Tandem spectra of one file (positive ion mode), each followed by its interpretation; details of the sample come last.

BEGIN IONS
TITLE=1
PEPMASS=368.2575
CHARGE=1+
368.257 100 C24H34NO2+ precursor
327.077 12
259.205 51 C18H27O+
185.133 12 C14H17+
159.117 13 C12H15+
147.116 17 C11H15+
145.101 16 C11H13+
135.116 15 C10H15+
133.101 18 C10H13+
121.101 34 C9H13+
119.085 18 C9H11+
109.102 16 C8H13+
107.086 33 C8H11+
105.070 11 C8H9+
95.086 42 C7H11+
93.070 43 C7H9+
91.055 12 C7H7+
79.055 17 C6H7+
END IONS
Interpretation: Ion formula probably C24H34NO2+. Estimated probability 0.61. Retention 10.0 min.

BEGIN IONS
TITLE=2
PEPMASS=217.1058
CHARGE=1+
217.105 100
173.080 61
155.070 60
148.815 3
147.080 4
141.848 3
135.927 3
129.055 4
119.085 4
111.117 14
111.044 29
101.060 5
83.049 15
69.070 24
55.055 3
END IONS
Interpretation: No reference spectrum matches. Candidate ion formulas, none certain: C10H17O5+ 0.89. Top candidate: [M+H]+ of C10H16O5. If C10H17O5+: peaks explained: 173.080 C8H13O4+, 155.070 C8H11O3+, 129.055 C6H9O3+, 119.085 C9H11+, 111.117 C8H15+, 111.044 C6H7O2+, 101.060 C5H9O2+, 83.049 C5H7O+, 69.070 C5H9+, 55.055 C4H7+. Retention 10.0 min.

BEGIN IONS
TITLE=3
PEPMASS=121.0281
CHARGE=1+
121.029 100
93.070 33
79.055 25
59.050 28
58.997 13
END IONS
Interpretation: The ion is C7H5O2+. Possibly formed in the source. Retention 10.0 min.

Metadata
Listed for the study as a whole: Bacteria, Fungi
MS platform: Q Exactive Plus
Material: building material coupon swab
Setting: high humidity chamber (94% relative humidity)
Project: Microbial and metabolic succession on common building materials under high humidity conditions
Keywords: metabolomics, built environment
